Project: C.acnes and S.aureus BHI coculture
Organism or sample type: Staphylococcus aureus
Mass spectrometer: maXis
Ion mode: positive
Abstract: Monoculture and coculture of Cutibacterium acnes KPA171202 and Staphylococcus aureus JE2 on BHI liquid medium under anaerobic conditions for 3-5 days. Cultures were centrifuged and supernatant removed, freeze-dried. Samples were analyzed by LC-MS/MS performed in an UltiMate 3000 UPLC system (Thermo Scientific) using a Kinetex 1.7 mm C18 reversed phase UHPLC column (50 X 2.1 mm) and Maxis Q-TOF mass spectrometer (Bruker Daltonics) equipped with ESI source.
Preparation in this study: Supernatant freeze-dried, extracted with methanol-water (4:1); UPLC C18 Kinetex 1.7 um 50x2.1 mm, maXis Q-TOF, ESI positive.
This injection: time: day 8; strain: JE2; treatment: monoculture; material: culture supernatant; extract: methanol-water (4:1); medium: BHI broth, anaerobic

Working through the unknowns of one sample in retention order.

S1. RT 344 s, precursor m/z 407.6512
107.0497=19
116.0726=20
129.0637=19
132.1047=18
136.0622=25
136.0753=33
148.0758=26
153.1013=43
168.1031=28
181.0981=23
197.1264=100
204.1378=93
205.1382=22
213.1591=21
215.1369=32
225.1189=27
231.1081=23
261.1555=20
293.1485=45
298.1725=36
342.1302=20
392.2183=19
Small ions: 136.0753 C8H10NO+. No formula scored well. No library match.

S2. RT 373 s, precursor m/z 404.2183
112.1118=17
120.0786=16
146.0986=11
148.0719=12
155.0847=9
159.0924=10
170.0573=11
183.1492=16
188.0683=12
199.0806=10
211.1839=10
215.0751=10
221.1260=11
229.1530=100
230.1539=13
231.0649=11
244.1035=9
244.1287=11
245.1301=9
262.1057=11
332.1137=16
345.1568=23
Small ions: 155.0847 C12H11+, 112.1118 C7H14N+. No formula scored well. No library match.

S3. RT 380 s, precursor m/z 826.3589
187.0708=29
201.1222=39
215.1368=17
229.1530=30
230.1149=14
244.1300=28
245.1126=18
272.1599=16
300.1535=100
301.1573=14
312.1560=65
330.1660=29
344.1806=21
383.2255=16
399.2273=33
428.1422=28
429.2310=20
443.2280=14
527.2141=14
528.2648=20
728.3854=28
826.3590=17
No formula scored well. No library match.

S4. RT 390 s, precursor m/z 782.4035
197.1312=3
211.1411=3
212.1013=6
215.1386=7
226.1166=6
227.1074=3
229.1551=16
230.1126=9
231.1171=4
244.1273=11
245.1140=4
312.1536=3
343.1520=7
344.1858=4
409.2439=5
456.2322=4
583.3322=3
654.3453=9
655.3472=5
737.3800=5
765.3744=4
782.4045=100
Precursor loses NH3 to 765.3744, CH3NO to 737.3800. No formula scored well. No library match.

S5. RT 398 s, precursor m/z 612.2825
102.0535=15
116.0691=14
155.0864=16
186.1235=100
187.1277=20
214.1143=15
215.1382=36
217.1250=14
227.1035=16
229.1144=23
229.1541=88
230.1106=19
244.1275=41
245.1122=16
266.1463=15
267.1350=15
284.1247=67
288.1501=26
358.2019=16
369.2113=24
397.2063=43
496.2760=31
No formula scored well. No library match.

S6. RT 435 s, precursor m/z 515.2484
101.0227=12 <C4H5O3+>
102.0541=46 <C4H8NO2+>
110.0714=8 <C5H8N3+>
116.0716=8
130.0477=16
148.0581=27
168.1005=21 <C9H14NO2+>
181.0607=10
195.1100=12 <C8H16N2NaO2+>
196.0964=22 <C10H14NO3+>
213.1222=8 <C10H17N2O3+>
214.1076=100 <C11H15N2NaO+•>
223.0684=10 <C8H12N2NaO4+>
241.0795=52 <C8H14N2NaO5+>
259.0922=23
319.1271=25 <C16H19N2O5+>
320.1291=13
326.2024=11 <C14H29N3NaO4+>
365.1453=8
416.1802=92 <C21H26N3O6+ loss of C3H10NNaO>
417.1817=19
515.2447=52 <C24H36N4NaO7+ (precursor)>
Tentative composition C24H36N4NaO7+. This ion alone may not settle the call. (p = 0.56)

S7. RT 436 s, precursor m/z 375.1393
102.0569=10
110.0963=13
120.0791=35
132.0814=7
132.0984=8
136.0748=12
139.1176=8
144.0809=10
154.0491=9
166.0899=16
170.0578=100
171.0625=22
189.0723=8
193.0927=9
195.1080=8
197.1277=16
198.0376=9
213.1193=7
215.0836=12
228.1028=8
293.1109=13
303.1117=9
Small ions: 154.0491 C7H8NO3+, 144.0809 C10H10N+, 110.0963 C7H12N+. No formula scored well. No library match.

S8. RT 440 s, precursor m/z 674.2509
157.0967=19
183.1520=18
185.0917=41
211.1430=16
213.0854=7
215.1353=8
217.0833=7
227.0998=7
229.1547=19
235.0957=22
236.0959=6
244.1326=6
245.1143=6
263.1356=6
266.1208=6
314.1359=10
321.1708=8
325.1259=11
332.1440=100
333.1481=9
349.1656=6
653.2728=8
Small ions: 157.0967 C7H13N2O2+. No formula scored well. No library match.

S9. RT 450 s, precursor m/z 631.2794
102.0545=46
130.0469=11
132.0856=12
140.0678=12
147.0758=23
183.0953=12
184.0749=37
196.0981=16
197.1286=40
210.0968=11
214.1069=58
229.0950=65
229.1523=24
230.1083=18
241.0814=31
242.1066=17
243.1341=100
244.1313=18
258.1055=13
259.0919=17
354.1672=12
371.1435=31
Small ions: 147.0758 C5H11N2O3+, 102.0545 C4H8NO2+. No formula scored well. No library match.

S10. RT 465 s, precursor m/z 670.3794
116.0697=12 <C5H10NO2+>
157.1005=11 <C12H13+>
167.0843=12 <C13H11+>
185.0922=22 <C8H13N2O3+>
186.0914=10 <C12H12NO+>
195.1163=11 <C15H15+>
229.1199=11 <C13H15N3O+•>
229.1544=24 <C11H21N2O3+>
235.0923=32 <C8H15N2O6+>
244.1287=16 <C10H18N3O4+>
245.0750=13 <C9H13N2O6+>
245.1165=37 <C15H17O3+>
246.1159=17
265.1162=9 <C13H17N2O4+>
290.1268=11 <C18H16N3O+>
292.1071=16 <C17H14N3O2+>
295.1621=23
316.1387=9
332.1442=100 <C13H22N3O7+>
342.1845=10
376.2212=18 <C20H30N3O4+>
473.2820=15
Likely formula C35H51N5O8 ([M+H]+, ion C35H52N5O8+). A better scan would help confirm this. (p = 0.74)

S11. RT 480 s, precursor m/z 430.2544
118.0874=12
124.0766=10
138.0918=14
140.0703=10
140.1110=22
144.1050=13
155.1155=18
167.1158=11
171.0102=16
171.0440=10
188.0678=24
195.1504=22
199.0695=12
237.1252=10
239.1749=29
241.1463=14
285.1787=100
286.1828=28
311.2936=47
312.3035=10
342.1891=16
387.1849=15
Small ions: 140.0703 C7H10NO2+. No formula scored well. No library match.

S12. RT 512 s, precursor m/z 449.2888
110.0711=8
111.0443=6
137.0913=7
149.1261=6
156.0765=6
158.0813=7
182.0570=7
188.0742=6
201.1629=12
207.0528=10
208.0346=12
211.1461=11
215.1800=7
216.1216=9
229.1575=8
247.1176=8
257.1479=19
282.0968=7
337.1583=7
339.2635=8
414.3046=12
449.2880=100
Small ions: 111.0443 C6H7O2+. No formula scored well. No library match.

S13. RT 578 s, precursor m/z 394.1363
124.0675=7
159.0507=7
161.0404=9
174.9726=9
179.0845=9 <C14H11+>
180.0380=14 <C5H7N3NaO3+>
206.1173=9 <C12H16NO2+>
207.0692=9
208.0367=12 <C11H7NNaO2+>
217.1084=7
227.0678=9
234.1111=9 <C13H16NO3+>
239.0815=9
243.0866=32 <C12H14NNaO3+•>
244.0886=7
261.0974=100 <C14H15NO4+•>
262.0986=13
277.1148=9
291.1711=15
293.1699=8
309.1815=12
350.2129=8
Tentative composition C19H21N3NaO5+. (p = 0.66)

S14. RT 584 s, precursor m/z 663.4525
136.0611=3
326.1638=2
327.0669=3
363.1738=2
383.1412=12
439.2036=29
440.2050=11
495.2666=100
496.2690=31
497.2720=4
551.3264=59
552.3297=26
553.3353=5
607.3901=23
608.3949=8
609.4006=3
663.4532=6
Tentative composition C42H64O4P+. This ion alone may not settle the call.

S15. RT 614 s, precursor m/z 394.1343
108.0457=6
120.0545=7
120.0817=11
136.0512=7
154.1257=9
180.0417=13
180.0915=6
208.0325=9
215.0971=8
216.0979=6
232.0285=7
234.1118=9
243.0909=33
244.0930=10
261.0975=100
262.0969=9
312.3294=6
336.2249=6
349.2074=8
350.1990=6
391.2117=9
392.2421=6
Small ions: 120.0545 C6H6N3+. No formula scored well. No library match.

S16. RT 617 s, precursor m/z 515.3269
123.0854=5
132.1015=22
136.1096=6
170.0608=6
173.1255=7
193.1580=8 <C13H21O+>
197.0370=9
214.0351=6
219.0159=6
237.0833=8
244.1278=8
248.1419=6
256.2626=8
263.0823=7 <C14H16O3P+>
291.0755=33 <C15H16O4P+>
347.1391=47 <C19H24O4P+>
348.1396=8
385.1967=6
403.2009=100 <C23H32O4P+>
404.2156=10
460.2755=6
513.3002=6
Likely formula C31H47O4P ([M+H]+, ion C31H48O4P+). A better scan would help confirm this. (p = 0.82).
Ranked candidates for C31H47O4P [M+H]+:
- CC(=O)CP(=O)(Oc1ccc(C(C)(C)C)cc1C(C)(C)C)Oc1ccc(C(C)(C)C)cc1C(C)(C)C (in silico) 0.05
- CC(C)(C)c1cc2c(c(C(C)(C)C)c1)OP(=O)(O)Oc1c(cc(C(C)(C)C)cc1C(C)(C)C)CCC2 0.05
- other 0.90

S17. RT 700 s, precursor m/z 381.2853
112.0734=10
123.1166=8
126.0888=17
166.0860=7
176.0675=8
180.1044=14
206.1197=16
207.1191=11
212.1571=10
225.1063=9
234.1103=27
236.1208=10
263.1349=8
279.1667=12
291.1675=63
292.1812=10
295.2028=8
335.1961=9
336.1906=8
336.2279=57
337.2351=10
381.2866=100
Small ions: 166.0860 C9H12NO2+, 123.1166 C9H15+. No formula scored well. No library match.

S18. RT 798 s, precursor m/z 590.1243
97.0300=8
110.0701=14 <C5H8N3+>
152.0565=100 <C5H6N5O+>
153.0619=11
199.0760=8
199.1183=6 <C8H15N4O2+>
200.1495=7 <C8H18N5O+>
227.0975=12
229.0804=7
229.1145=9
229.1565=6
243.1280=8
259.0950=8
269.1298=6 <C14H22O3P+>
352.3979=6
388.2464=8
390.2829=6
410.2875=6
410.4610=6
437.1932=7
472.4903=6
530.7751=6
Likely formula C19H24N7O13P ([M+H]+, ion C19H25N7O13P+). (p = 0.78).
Ranked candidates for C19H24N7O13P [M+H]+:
- Nc1nc2c(ncn2C2OC(CO)C(OP(=O)(O)OCC3OC(n4ccc(=O)[nH]c4=O)C(O)C3O)C2O)c(=O)[nH]1 0.15
- Nc1nc2c(ncn2C2OC(COP(=O)(O)OC3C(CO)OC(n4ccc(=O)[nH]c4=O)C3O)C(O)C2O)c(=O)[nH]1 0.10
- N=c1nc(O)c2ncn(C3OC(COP(=O)(O)OC4C(O)C(CO)OC4n4ccc(O)nc4=O)C(O)C3O)c2[nH]1 0.07
- Nc1nc2c(ncn2C2OC(CO)C(OP(=O)(O)OC3C(CO)OC(n4ccc(=O)[nH]c4=O)C3O)C2O)c(=O)[nH]1 0.04
- Nc1nc2c(ncn2C2OC(CO)C(O)C2OP(=O)(O)OC2C(O)C(CO)OC2n2ccc(=O)[nH]c2=O)c(=O)[nH]1 0.04
- other 0.60
